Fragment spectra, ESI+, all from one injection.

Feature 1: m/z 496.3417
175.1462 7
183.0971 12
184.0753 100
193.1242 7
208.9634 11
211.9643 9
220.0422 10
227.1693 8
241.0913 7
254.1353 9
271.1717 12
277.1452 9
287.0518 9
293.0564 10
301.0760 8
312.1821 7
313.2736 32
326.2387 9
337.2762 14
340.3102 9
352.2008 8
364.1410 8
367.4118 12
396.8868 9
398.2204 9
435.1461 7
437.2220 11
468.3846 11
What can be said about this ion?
Ion formula C24H51NO7P+; adduct and structure open. A better scan would help confirm this. Estimated probability 0.94. Observed at 385 s.
Peak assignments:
  313.2736 = C19H37O3+
  184.0753 = C12H10NO+

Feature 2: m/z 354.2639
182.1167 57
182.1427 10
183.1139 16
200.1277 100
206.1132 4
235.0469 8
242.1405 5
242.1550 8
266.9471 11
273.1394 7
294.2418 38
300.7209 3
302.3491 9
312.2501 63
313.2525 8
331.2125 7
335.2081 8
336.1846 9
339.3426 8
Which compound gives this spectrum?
Tentative composition C20H36NO4+. A better scan would help confirm this. Estimated probability 0.87. Observed at 397 s.
Peak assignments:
  294.2418 = C18H32NO2+ (loss of C2H4O2)
  200.1277 = C10H18NO3+
  182.1167 = C10H16NO2+

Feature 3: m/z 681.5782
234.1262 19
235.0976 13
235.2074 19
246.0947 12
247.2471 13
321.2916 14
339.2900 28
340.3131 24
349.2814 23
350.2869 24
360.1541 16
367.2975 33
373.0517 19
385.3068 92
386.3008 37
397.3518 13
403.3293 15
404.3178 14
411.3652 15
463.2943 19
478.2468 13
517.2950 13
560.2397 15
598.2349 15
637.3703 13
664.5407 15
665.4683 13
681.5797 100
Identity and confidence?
Tentative composition C40H77N2O6+. A better scan would help confirm this. Observed at 396 s.

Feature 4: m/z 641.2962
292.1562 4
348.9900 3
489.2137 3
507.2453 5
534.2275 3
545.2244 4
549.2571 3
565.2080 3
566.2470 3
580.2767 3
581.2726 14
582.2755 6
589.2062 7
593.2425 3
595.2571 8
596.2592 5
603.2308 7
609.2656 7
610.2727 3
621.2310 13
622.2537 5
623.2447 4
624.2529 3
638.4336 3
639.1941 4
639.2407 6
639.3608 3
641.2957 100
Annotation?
Tentative composition C36H41N4O7+. Observed at 403 s.

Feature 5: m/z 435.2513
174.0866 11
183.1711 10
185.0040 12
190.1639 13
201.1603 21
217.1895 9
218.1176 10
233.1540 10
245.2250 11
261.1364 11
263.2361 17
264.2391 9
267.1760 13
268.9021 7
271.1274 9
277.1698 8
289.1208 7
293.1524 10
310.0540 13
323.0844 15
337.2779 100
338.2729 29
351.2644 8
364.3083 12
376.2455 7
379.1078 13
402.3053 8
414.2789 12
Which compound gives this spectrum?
Tentative composition C21H40O7P+. Some main peaks are unassigned, so the spectrum may be mixed. Observed at 394 s.

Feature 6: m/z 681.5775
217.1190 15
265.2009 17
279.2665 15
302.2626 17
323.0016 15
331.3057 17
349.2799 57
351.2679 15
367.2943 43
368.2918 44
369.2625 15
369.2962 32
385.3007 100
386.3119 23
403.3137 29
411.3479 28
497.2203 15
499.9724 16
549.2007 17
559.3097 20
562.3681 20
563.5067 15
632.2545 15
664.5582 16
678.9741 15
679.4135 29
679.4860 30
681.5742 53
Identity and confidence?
Tentative composition C40H77N2O6+. A better scan would help confirm this. Observed at 399 s.

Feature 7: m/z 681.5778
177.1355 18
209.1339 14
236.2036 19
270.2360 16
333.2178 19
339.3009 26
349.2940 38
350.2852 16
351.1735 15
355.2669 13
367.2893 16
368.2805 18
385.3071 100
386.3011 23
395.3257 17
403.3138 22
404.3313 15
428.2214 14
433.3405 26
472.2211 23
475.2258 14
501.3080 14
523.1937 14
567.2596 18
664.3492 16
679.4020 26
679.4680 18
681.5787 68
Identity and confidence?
Tentative composition C40H77N2O6+. A better scan would help confirm this. Observed at 402 s.

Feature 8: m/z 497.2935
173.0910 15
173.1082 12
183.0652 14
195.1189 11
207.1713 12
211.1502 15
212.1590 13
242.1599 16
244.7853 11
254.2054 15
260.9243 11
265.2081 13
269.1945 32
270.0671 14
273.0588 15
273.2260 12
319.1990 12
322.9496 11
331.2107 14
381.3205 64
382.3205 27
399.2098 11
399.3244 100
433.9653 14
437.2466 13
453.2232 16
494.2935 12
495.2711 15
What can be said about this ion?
Ion formula C27H45O6S+; adduct and structure open. A better scan would help confirm this. Observed at 336 s.

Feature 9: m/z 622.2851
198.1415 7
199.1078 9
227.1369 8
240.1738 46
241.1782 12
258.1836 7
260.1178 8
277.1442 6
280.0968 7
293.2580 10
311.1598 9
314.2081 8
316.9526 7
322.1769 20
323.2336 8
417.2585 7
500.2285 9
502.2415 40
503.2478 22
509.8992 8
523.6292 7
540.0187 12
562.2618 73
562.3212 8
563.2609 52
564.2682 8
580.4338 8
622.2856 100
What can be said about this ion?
Tentative composition C29H45NNaO12+. A better scan would help confirm this. Estimated probability 0.70. Observed at 353 s.
Peak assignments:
  622.2856 = C29H45NNaO12+ precursor
  562.2618 = C27H41NNaO10+ (loss of C2H4O2)
  500.2285 = C27H34NO8+
  323.2336 = C21H32NaO+
  322.1769 = C19H25NNaO2+
  314.2081 = C18H29NNaO2+
  280.0968 = C17H14NO3+
  277.1442 = C16H21O4+
  258.1836 = C15H25NNaO+
  240.1738 = C17H22N+

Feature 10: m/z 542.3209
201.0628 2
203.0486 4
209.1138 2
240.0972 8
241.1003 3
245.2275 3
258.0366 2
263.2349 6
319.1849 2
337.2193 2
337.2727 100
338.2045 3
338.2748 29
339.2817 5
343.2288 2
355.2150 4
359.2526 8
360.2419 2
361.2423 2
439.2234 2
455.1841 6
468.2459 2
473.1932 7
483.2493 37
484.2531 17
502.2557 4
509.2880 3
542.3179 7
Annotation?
Ion C26H50NNaO7P+, likely [M+Na]+ of C26H50NO7P; structure open. Class: Glycerophospholipids. Estimated probability 0.88. Observed at 374 s.
Peak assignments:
  542.3179 = C26H50NNaO7P+ precursor
  483.2493 = C23H41NaO7P+ (loss of C3H9N)
  337.2727 = C21H37O3+
  263.2349 = C16H32NaO+

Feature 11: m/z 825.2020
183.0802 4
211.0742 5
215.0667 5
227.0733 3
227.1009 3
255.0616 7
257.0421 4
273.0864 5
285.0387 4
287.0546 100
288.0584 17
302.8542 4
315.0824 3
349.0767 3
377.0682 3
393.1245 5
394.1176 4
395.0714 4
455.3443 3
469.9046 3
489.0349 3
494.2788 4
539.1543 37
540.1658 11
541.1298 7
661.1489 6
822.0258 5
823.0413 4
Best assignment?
Ion C43H37O17+, likely [M+H]+ of C43H36O17; structure open. Class: Flavonoids. Estimated probability 0.80. Observed at 339 s.
Candidates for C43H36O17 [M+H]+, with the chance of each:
  CC(=O)OC1C(COC(=O)C=Cc2ccc(O)cc2)OC(Oc2c(-c3ccc(O)cc3)oc3cc(O)cc(O)c3c2=O)C(OC(=O)C=Cc2ccc(O)cc2)C1OC(C)=O 38%
  CC(=O)OCC1OC(Oc2c(-c3ccc(O)cc3)oc3cc(O)cc(O)c3c2=O)C(OC(=O)C=Cc2ccc(O)cc2)C(OC(C)=O)C1OC(=O)C=Cc1ccc(O)cc1 21%
  CC(=O)OC1C(Oc2c(-c3ccc(O)cc3)oc3cc(O)cc(O)c3c2=O)OC(COC(=O)C=Cc2ccc(O)cc2)C(OC(=O)C=Cc2ccc(O)cc2)C1OC(C)=O 8%
  CC(=O)OC1C(Oc2cc(O)c3c(=O)c(O)c(-c4ccc(O)cc4)oc3c2)OC(COC(=O)C=Cc2ccc(O)cc2)C(OC(=O)C=Cc2ccc(O)cc2)C1OC(C)=O 6%
  none of these 27%
Peak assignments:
  661.1489 = C41H25O9+
  541.1298 = C34H21O7+
  539.1543 = C28H27O11+
  287.0546 = C15H11O6+
  211.0742 = C14H11O2+

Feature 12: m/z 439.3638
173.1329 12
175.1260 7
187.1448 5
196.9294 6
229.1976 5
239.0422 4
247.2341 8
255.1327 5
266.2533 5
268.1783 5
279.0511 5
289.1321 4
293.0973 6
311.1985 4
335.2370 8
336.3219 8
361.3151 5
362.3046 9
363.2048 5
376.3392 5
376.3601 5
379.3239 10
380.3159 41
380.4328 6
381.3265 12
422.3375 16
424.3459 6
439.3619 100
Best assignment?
Tentative composition C24H47N4O3+. Observed at 395 s.

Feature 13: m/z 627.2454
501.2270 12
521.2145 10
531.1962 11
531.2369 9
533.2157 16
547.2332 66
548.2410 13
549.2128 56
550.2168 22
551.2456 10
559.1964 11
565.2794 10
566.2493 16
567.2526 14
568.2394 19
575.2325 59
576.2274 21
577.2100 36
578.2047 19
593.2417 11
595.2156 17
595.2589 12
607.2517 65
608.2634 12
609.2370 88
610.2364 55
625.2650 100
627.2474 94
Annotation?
Tentative composition C34H35N4O8+. Observed at 393 s.

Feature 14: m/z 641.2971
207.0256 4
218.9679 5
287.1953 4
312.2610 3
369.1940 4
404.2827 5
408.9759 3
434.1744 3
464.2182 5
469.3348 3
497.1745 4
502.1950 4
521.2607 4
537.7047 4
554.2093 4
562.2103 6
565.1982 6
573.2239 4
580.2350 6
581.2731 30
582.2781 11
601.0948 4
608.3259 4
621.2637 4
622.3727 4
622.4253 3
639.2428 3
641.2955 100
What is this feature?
Tentative composition C36H41N4O7+. A better scan would help confirm this. Estimated probability 0.77. Observed at 399 s.
Candidates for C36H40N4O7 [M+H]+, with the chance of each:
  CCC1c2cc3[nH]c4c(c3C)C(=O)C(O)(C(=O)OC)c4c3nc(cc4[nH]c(cc(n2)C1C)c(C(C)=O)c4C)C(C)C3CCC(=O)OC 14%
  CC(=O)OC(C)C1=C(C)c2cc3[nH]c(cc4[nH]c(cc5nc(cc1n2)C(C)=C5CCC(=O)O)c(CCC(=O)O)c4C)c(C)c3C(C)O 12%
  CC(=O)OC(C)C1=C(C)c2cc3nc(cc4[nH]c(cc5[nH]c(cc1n2)c(C)c5C(C)O)c(C)c4CCC(=O)O)C(CCC(=O)O)=C3C 9%
  none of these 65%
Peak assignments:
  581.2731 = C34H37N4O5+ (loss of C2H4O2)
  580.2350 = C35H34NO7+ (loss of CH7N3)
  573.2239 = C35H31N3O5+•
  562.2103 = C34H30N2O6+•
  502.1950 = C28H28N3O6+
  497.1745 = C34H25O4+
  464.2182 = C26H30N3O5+
  434.1744 = C29H24NO3+
  404.2827 = C27H36N2O+•
  369.1940 = C25H25N2O+
  287.1953 = C14H27N2O4+
  207.0256 = C5H7N2O7+

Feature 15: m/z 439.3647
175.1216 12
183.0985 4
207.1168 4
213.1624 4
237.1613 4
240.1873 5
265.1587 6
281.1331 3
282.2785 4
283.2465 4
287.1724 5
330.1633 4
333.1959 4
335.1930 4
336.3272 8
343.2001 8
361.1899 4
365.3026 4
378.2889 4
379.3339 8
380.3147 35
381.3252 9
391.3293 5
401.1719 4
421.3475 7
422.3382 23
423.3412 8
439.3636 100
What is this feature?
A weak lead: FA 18:1 amide of arginine, C24H46N4O3, [M+H]+. Estimated probability 0.57. Observed at 394 s.
Peak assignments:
  439.3636 = C24H47N4O3+ precursor
  422.3382 = C24H44N3O3+ (loss of NH3)
  380.3147 = C23H42NO3+ (loss of CH5N3)
  378.2889 = C22H38N2O3+•
  365.3026 = C21H39N3O2+•
  336.3272 = C22H42NO+
  282.2785 = C18H36NO+
  240.1873 = C18H24+•
  207.1168 = C16H15+

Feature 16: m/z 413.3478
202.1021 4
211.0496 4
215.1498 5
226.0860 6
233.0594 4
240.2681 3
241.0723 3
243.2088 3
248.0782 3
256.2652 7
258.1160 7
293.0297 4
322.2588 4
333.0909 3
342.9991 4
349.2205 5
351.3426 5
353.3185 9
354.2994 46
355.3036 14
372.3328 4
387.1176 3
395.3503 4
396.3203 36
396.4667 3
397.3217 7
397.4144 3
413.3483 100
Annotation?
[M+H]+ of C22H44N4O3; a weak lead is C16:0 N-Acyl Arginine, CCCCCCCCCCCCCCCC(=O)NC(CCCN=C(N)N)C(=O)O or something close to it. Estimated probability 0.57. Observed at 383 s.
Candidates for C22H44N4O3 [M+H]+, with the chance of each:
  N=C(N)NCCCCNC(=O)CCCCCCCCCCCCCCCC(=O)O (in silico) 7%
  C16:0 N-Acyl Arginine, CCCCCCCCCCCCCCCC(=O)NC(CCCN=C(N)N)C(=O)O 5%
  CCCCCCCCCCCCCC(=O)NC(CCCN=C(N)N)C(=O)OCC 3%
  none of these 85%
Peak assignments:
  413.3483 = C22H45N4O3+ precursor
  396.3203 = C22H42N3O3+ (loss of NH3)
  354.2994 = C21H40NO3+ (loss of CH5N3)
  240.2681 = C16H34N+
  215.1498 = C9H19N4O2+

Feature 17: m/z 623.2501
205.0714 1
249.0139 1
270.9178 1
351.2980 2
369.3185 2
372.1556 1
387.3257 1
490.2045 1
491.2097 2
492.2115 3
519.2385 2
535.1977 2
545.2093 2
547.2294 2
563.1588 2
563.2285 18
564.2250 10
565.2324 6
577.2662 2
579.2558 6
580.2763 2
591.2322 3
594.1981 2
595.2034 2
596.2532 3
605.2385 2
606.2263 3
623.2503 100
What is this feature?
Ion C35H35N4O7+, likely [M+H]+ of C35H34N4O7; structure open. Class: Tetrapyrroles and derivatives. A better scan would help confirm this. Estimated probability 0.90. Observed at 405 s.
Candidates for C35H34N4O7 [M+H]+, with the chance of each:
  CCC1=C(C)c2cc3nc(cc4[nH]c(c5c6[nH]c(cc1n2)c(C)c6C(=O)OC5=O)C(CCC(=O)OC)C4C)C(C)=C3C=CC(=O)O 14%
  C=CC1=C(C)C2=NC1=CC1=NC(=CC3=NC4=C(C5=NC(=C2)C(C)C5CCC(=O)O)C(O)(C(=O)OC)OC(=O)C4=C3C)C(CC)=C1C (in silico) 7%
  none of these 79%
Peak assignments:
  623.2503 = C35H35N4O7+ precursor
  605.2385 = C35H33N4O6+ (loss of H2O)
  564.2250 = C34H32N2O6+•
  563.2285 = C33H31N4O5+ (loss of C2H4O2)
  535.1977 = C31H27N4O5+ (loss of C4H8O2)
  492.2115 = C27H30N3O6+
  491.2097 = C32H29NO4+•
  372.1556 = C19H22N3O5+

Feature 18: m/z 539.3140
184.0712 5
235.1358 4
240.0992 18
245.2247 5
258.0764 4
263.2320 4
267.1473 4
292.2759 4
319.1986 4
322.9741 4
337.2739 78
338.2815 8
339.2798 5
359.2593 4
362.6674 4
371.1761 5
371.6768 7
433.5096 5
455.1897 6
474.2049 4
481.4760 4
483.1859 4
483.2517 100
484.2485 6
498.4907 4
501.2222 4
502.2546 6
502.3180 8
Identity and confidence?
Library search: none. Tentative formulas, best first: C28H47N2O6S+ 0.22. Mass differences fit C4H8 to 483.2517. Observed at 374 s.

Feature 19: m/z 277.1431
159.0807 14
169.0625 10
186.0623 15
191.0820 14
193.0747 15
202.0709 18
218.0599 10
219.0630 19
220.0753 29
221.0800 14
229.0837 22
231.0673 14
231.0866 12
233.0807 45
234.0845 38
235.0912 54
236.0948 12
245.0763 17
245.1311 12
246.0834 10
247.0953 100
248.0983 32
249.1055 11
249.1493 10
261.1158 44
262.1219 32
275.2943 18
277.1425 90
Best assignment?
Tentative composition C16H21O4+. Some main peaks are unassigned, so the spectrum may be mixed. Observed at 352 s.

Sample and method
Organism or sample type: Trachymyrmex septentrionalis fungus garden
Mass spectrometer: maXis
Run details: extract: dichloromethane/methanol; material: fungus garden; method: C18 reversed phase, ESI, maXis Q-TOF
Title: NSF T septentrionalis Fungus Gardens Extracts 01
